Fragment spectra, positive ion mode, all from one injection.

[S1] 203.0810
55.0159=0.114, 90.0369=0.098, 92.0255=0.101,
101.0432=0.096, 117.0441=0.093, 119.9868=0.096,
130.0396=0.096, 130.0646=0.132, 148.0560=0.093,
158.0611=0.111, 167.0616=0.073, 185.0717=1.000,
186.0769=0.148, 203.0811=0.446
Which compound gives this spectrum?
Likely Vasicinone, O=c1c2ccccc2nc2n1CCC2O (C11H10N2O2, [M+H]+). It comes off at 992 s.
Peak formulas, by exact mass: 92.0255: C6H4O+•; 117.0441: C7H5N2+ (C4H6O2 lost); 130.0646: C9H8N+ (C2H3NO2 lost); 158.0611: C10H8NO+ (CH3NO lost); 185.0717: C11H9N2O+ (H2O lost); 203.0811: precursor
Chance of each structure for C11H10N2O2 [M+H]+: Vasicinone, O=c1c2ccccc2nc2n1CCC2O: 71%; other: 29%

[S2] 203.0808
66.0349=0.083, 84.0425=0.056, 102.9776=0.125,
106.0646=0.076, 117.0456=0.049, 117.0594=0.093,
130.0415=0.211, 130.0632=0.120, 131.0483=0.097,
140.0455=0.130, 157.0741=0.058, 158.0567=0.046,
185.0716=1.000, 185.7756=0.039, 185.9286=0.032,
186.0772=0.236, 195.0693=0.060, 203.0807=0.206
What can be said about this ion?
Tentatively Vasicinone, O=c1c2ccccc2nc2n1CCC2O (C11H10N2O2, [M+H]+). This scan alone may not settle the call. It comes off at 992 s.
Peak formulas, by exact mass: 106.0646: C7H8N+ (C4H3NO2 lost); 117.0456: C7H5N2+ (C4H6O2 lost); 130.0415: C9H6O+•; 131.0483: C9H7O+ (C2H4N2O lost); 185.0716: C11H9N2O+ (H2O lost); 203.0807: precursor
Chance of each structure for C11H10N2O2 [M+H]+: Vasicinone, O=c1c2ccccc2nc2n1CCC2O: 66%; other: 34%

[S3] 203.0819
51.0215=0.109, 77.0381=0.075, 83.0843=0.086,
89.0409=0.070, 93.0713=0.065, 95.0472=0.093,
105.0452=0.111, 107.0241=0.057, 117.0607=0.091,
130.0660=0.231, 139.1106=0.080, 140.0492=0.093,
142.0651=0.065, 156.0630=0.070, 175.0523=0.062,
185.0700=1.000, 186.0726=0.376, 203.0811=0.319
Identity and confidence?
Likely Vasicinone, O=c1c2ccccc2nc2n1CCC2O (C11H10N2O2, [M+H]+). Likely class: Diazanaphthalenes. This scan alone may not settle the call. It comes off at 993 s.
Peak formulas, by exact mass: 77.0381: C6H5+ phenyl; 105.0452: C6H5N2+ (C5H6O2 lost); 107.0241: C5H3N2O+ (C6H8O lost); 130.0660: C9H8N+ (C2H3NO2 lost); 140.0492: C10H6N+ (CH5NO2 lost); 142.0651: C10H8N+ (CH3NO2 lost); 185.0700: C11H9N2O+ (H2O lost); 203.0811: precursor
Chance of each structure for C11H10N2O2 [M+H]+: Vasicinone, O=c1c2ccccc2nc2n1CCC2O: 83%; other: 17%

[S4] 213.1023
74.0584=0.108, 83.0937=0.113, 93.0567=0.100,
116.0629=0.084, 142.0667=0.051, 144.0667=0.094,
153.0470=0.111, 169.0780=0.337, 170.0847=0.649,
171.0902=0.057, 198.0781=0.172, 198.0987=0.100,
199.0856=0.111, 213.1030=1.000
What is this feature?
Ion C13H13N2O+, likely [M+H]+ of C13H12N2O; structure open. This scan alone may not settle the call. It comes off at 994 s.
Peak formulas, by exact mass: 93.0567: C6H7N+•; 116.0629: C9H8+•; 170.0847: C11H10N2+•; 198.0781: C12H10N2O+•; 199.0856: C12H11N2O+ (CH2 lost); 213.1030: precursor
Chance of each structure for C13H12N2O [M+H]+: Harmine, COc1ccc2c(c1)[nH]c1c(C)nccc12: 35%; 6-Methoxyharman, COc1ccc2[nH]c3c(C)nccc3c2c1: 9%; other: 56%

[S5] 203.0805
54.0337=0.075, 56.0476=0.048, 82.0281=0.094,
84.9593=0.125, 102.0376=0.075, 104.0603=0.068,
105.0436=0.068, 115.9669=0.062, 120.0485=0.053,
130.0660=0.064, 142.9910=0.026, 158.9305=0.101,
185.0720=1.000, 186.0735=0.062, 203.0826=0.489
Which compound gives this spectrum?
Likely Vasicinone, O=c1c2ccccc2nc2n1CCC2O (C11H10N2O2, [M+H]+). Likely class: Diazanaphthalenes. This scan alone may not settle the call. It comes off at 994 s.
Peak formulas, by exact mass: 54.0337: C3H4N+; 82.0281: C4H4NO+; 130.0660: C9H8N+ (C2H3NO2 lost); 185.0720: C11H9N2O+ (H2O lost); 203.0826: precursor
Chance of each structure for C11H10N2O2 [M+H]+: Vasicinone, O=c1c2ccccc2nc2n1CCC2O: 81%; other: 19%

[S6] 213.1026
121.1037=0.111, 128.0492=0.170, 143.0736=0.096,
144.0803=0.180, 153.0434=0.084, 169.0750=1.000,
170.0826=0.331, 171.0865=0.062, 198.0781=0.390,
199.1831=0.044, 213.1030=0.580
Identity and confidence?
Composition C13H13N2O+; not identified further. This scan alone may not settle the call. It comes off at 995 s.

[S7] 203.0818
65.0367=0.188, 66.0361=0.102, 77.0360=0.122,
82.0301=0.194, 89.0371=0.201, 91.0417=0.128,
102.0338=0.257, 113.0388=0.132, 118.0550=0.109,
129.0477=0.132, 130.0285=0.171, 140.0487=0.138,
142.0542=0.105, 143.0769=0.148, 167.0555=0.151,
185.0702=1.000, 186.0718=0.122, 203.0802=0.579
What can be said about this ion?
[M+H]+ of C11H10N2O2; a weak lead is Vasicinone, O=c1c2ccccc2nc2n1CCC2O or something close to it. It comes off at 995 s.
Peak formulas, by exact mass: 91.0417: C6H5N+•; 102.0338: C7H4N+; 113.0388: C9H5+ (C2H6N2O2 lost); 140.0487: C10H6N+ (CH5NO2 lost); 185.0702: C11H9N2O+ (H2O lost); 203.0802: precursor
Chance of each structure for C11H10N2O2 [M+H]+: Vasicinone, O=c1c2ccccc2nc2n1CCC2O: 47%; other: 53%

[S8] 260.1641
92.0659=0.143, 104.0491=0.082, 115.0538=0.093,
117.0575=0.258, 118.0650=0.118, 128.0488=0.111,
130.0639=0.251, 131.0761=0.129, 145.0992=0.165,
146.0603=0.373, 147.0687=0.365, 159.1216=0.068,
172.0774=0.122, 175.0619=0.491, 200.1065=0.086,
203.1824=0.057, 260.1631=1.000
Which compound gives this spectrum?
Tentatively 2-heptyl-3-hydroxy-4(1H)-Quinolone, CCCCCCCc1nc2ccccc2c(O)c1O (C16H21NO2, [M+H]+). It comes off at 997 s.
Peak formulas, by exact mass: 104.0491: C7H6N+; 115.0538: C9H7+; 117.0575: C8H7N+•; 118.0650: C8H8N+; 128.0488: C9H6N+; 146.0603: C9H8NO+; 147.0687: C9H9NO+•; 175.0619: C10H9NO2+•; 200.1065: C13H14NO+ (C3H8O lost); 260.1631: precursor
Chance of each structure for C16H21NO2 [M+H]+: 2-heptyl-3-hydroxy-4(1H)-Quinolone, CCCCCCCc1nc2ccccc2c(O)c1O: 68%; other: 32%

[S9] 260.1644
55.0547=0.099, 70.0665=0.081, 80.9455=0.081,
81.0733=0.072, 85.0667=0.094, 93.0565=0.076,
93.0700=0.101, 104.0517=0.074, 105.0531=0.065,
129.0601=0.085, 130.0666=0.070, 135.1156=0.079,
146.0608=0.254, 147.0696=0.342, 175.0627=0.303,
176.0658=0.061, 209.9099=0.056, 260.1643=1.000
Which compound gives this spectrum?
Composition C16H22NO2+; not identified further. It comes off at 997 s.

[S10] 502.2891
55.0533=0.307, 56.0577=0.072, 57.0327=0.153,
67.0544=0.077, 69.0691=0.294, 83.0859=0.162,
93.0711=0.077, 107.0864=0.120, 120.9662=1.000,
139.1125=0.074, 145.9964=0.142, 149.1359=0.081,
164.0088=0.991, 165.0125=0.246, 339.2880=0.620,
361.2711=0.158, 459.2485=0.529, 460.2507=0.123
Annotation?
Composition C23H46NNaO7P+; not identified further. It comes off at 1002 s.
Peak formulas, by exact mass: 55.0533: C4H7+; 57.0327: C3H5O+; 67.0544: C5H7+; 69.0691: C5H9+; 83.0859: C6H11+; 107.0864: C8H11+; 139.1125: C9H15O+; 164.0088: C2H8NNaO4P+; 361.2711: C21H38NaO3+; 459.2485: C21H41NaO7P+ (C2H5N lost)

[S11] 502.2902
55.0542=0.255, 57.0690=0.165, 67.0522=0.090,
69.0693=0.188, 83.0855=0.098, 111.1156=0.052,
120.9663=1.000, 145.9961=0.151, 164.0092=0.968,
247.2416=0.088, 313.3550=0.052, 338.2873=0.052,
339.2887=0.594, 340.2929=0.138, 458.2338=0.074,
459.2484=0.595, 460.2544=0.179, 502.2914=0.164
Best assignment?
Composition C23H46NNaO7P+; not identified further. It comes off at 1002 s.
Peak formulas, by exact mass: 55.0542: C4H7+; 57.0690: C4H9+; 69.0693: C5H9+; 83.0855: C6H11+; 164.0092: C2H8NNaO4P+; 247.2416: C18H31+; 459.2484: C21H41NaO7P+ (C2H5N lost); 502.2914: precursor

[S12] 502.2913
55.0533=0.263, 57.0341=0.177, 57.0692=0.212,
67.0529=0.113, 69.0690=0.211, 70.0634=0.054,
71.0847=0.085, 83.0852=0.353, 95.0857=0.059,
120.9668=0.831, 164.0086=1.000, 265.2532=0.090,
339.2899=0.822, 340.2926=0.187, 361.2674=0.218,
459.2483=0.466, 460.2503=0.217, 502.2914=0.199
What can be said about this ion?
Ion C23H46NNaO7P+, likely [M+Na]+ of C23H46NO7P; structure open. Likely class: Glycerophospholipids. It comes off at 1003 s.
Peak formulas, by exact mass: 55.0533: C4H7+; 57.0341: C3H5O+; 57.0692: C4H9+; 69.0690: C5H9+; 71.0847: C5H11+; 83.0852: C6H11+; 95.0857: C7H11+; 164.0086: C2H8NNaO4P+; 265.2532: C18H33O+; 339.2899: C21H39O3+; 459.2483: C21H41NaO7P+ (C2H5N lost); 502.2914: precursor

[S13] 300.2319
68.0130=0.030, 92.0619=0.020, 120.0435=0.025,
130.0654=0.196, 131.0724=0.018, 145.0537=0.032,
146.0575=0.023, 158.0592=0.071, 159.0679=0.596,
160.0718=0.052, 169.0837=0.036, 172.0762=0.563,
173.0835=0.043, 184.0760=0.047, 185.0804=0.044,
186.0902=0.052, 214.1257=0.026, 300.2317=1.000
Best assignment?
[M+H]+ of C20H29NO; a weak lead is 2-Undecyl-4(1H)-quinolinone, CCCCCCCCCCCc1cc(=O)c2ccccc2[nH]1 or something close to it. Likely class: Quinolines and derivatives. It comes off at 1003 s.
Peak formulas, by exact mass: 68.0130: C3H2NO+; 120.0435: C7H6NO+; 130.0654: C9H8N+; 158.0592: C10H8NO+; 159.0679: C10H9NO+•; 172.0762: C11H10NO+; 300.2317: precursor
Chance of each structure for C20H29NO [M+H]+: 2-Undecyl-4(1H)-quinolinone, CCCCCCCCCCCc1cc(=O)c2ccccc2[nH]1: 57%; other: 43%

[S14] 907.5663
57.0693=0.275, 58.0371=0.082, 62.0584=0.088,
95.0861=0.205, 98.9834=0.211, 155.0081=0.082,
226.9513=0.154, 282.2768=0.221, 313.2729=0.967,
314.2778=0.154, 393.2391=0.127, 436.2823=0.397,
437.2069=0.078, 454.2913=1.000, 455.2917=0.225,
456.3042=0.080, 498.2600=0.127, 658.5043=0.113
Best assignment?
Fragments with one fitting formula: 95.0861 C7H11+, 57.0693 C4H9+. It comes off at 1003 s.

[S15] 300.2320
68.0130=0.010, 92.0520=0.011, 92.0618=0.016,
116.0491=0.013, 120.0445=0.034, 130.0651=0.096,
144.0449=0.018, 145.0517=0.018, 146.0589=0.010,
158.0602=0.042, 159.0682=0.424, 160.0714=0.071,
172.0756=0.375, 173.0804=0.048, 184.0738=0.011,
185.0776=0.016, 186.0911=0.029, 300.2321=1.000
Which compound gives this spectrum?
[M+H]+ of C20H29NO; a weak lead is 2-Undecyl-4(1H)-quinolinone, CCCCCCCCCCCc1cc(=O)c2ccccc2[nH]1 or something close to it. Likely class: Quinolines and derivatives. It comes off at 1004 s.
Peak formulas, by exact mass: 120.0445: C7H6NO+; 130.0651: C9H8N+; 144.0449: C9H6NO+; 158.0602: C10H8NO+; 159.0682: C10H9NO+•; 172.0756: C11H10NO+; 186.0911: C12H12NO+; 300.2321: precursor
Chance of each structure for C20H29NO [M+H]+: 2-Undecyl-4(1H)-quinolinone, CCCCCCCCCCCc1cc(=O)c2ccccc2[nH]1: 58%; other: 42%

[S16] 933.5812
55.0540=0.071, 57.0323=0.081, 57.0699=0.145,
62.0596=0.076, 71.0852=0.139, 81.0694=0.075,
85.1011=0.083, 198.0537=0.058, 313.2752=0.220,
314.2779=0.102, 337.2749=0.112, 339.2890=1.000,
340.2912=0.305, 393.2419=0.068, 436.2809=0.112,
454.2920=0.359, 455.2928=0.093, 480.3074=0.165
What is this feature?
Fragments with one fitting formula: 85.1011 C6H13+, 81.0694 C6H9+, 71.0852 C5H11+, 62.0596 C2H8NO+, 57.0699 C4H9+, 55.0540 C4H7+. It comes off at 1004 s.

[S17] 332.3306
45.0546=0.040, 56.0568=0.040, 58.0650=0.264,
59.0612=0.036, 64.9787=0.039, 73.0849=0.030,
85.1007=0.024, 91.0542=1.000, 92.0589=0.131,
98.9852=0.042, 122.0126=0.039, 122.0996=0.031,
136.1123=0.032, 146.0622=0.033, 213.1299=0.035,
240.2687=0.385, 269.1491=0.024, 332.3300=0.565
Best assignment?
[M]+ of C23H42N; probably Benzyl-dimethyl-tetradecylammonium, CCCCCCCCCCCCCC[N+](C)(C)Cc1ccccc1 or a near isomer. Likely class: Benzene and substituted derivatives. This scan alone may not settle the call. It comes off at 1004 s.
Peak formulas, by exact mass: 58.0650: C3H8N+; 91.0542: C7H7+; 240.2687: C16H34N+ (C7H8 lost); 332.3300: precursor
Chance of each structure for C23H42N [M]+: Benzyl-dimethyl-tetradecylammonium, CCCCCCCCCCCCCC[N+](C)(C)Cc1ccccc1: 90%; other: 10%

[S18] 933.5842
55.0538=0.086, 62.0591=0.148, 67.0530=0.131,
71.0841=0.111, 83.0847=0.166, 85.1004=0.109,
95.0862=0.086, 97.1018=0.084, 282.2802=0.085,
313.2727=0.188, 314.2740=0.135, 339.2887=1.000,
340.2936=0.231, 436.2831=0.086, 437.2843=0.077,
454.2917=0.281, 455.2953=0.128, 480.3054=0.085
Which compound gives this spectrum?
Fragments with one fitting formula: 97.1018 C7H13+, 95.0862 C7H11+, 85.1004 C6H13+, 83.0847 C6H11+, 55.0538 C4H7+. It comes off at 1004 s.

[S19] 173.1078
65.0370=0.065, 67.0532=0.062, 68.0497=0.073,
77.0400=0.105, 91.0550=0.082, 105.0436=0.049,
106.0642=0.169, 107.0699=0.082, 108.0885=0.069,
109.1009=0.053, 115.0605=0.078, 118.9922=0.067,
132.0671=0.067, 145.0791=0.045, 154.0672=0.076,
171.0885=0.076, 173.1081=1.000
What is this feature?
Ion formula probably C11H13N2+. This scan alone may not settle the call. It comes off at 1005 s.

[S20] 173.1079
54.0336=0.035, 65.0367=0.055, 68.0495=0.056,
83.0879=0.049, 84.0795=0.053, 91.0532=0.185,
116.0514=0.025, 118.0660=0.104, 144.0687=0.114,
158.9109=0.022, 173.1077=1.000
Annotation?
Ion formula probably C11H13N2+. It comes off at 1005 s.

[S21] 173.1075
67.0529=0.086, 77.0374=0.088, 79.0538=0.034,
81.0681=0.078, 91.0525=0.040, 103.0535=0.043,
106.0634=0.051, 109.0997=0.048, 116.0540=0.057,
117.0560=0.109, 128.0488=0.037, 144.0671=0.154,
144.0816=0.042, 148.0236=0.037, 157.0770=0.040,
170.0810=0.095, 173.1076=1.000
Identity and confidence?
Ion formula probably C11H13N2+. This scan alone may not settle the call. It comes off at 1006 s.

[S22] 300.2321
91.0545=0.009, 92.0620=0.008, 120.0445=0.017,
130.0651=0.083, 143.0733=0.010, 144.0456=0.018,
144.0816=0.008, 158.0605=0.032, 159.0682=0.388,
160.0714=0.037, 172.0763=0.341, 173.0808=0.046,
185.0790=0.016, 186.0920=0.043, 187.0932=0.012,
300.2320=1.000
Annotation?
[M+H]+ of C20H29NO; a weak lead is 2-Undecyl-4(1H)-quinolinone, CCCCCCCCCCCc1cc(=O)c2ccccc2[nH]1 or something close to it. Likely class: Quinolines and derivatives. It comes off at 1006 s.
Peak formulas, by exact mass: 120.0445: C7H6NO+; 130.0651: C9H8N+; 158.0605: C10H8NO+; 159.0682: C10H9NO+•; 172.0763: C11H10NO+; 186.0920: C12H12NO+; 300.2320: precursor
Chance of each structure for C20H29NO [M+H]+: 2-Undecyl-4(1H)-quinolinone, CCCCCCCCCCCc1cc(=O)c2ccccc2[nH]1: 58%; other: 42%

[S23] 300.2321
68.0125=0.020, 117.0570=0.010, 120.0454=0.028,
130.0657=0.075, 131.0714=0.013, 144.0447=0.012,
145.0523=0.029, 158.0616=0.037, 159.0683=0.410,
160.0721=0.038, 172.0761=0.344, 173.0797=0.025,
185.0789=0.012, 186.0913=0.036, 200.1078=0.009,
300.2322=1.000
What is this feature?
[M+H]+ of C20H29NO; a weak lead is 2-Undecyl-4(1H)-quinolinone, CCCCCCCCCCCc1cc(=O)c2ccccc2[nH]1 or something close to it. Likely class: Quinolines and derivatives. It comes off at 1007 s.
Peak formulas, by exact mass: 68.0125: C3H2NO+; 120.0454: C7H6NO+; 130.0657: C9H8N+; 159.0683: C10H9NO+•; 172.0761: C11H10NO+; 186.0913: C12H12NO+; 300.2322: precursor
Chance of each structure for C20H29NO [M+H]+: 2-Undecyl-4(1H)-quinolinone, CCCCCCCCCCCc1cc(=O)c2ccccc2[nH]1: 58%; other: 42%

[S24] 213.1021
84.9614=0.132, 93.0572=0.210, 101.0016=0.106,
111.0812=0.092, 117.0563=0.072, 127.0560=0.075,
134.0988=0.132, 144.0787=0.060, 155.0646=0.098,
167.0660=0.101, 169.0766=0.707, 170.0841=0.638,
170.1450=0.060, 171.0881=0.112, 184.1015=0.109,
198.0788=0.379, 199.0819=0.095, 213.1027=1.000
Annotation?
[M+H]+ of C13H12N2O; a weak lead is Harmine, COc1ccc2c(c1)[nH]c1c(C)nccc12 or something close to it. This scan alone may not settle the call. It comes off at 1007 s.
Peak formulas, by exact mass: 93.0572: C6H7N+•; 169.0766: C11H9N2+ (C2H4O lost); 170.0841: C11H10N2+•; 198.0788: C12H10N2O+•; 213.1027: precursor
Chance of each structure for C13H12N2O [M+H]+: Harmine, COc1ccc2c(c1)[nH]c1c(C)nccc12: 39%; 6-Methoxyharman, COc1ccc2[nH]c3c(C)nccc3c2c1: 13%; 7-methoxy-1-methyl-2H-pyrido[3,4-b]indole, COc1ccc2c3cc[nH]c(C)c-3nc2c1: 5%; other: 43%

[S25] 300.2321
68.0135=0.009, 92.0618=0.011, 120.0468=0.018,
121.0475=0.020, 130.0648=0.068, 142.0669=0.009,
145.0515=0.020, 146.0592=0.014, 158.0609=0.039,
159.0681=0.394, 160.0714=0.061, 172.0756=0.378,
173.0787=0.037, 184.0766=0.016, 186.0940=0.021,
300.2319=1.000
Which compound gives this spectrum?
[M+H]+ of C20H29NO; a weak lead is 2-Undecyl-4(1H)-quinolinone, CCCCCCCCCCCc1cc(=O)c2ccccc2[nH]1 or something close to it. Likely class: Quinolines and derivatives. It comes off at 1007 s.
Peak formulas, by exact mass: 130.0648: C9H8N+; 158.0609: C10H8NO+; 159.0681: C10H9NO+•; 172.0756: C11H10NO+; 300.2319: precursor
Chance of each structure for C20H29NO [M+H]+: 2-Undecyl-4(1H)-quinolinone, CCCCCCCCCCCc1cc(=O)c2ccccc2[nH]1: 58%; other: 42%

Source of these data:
Sample origin: Pseudomonas aeruginosa
MS platform: timsTOF Pro
Study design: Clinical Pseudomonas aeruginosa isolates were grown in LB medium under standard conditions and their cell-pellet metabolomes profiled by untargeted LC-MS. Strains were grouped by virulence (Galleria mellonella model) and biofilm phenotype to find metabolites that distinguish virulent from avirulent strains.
Sample: medium: LB medium; time: grown to OD600 about 2; method: reversed-phase C18 LC-MS, ESI positive, timsTOF Pro; extract: methanol; material: bacterial cell pellet; strain: isolate ZG316717
Data set: Pseudomonas aeruginosa clinical isolates
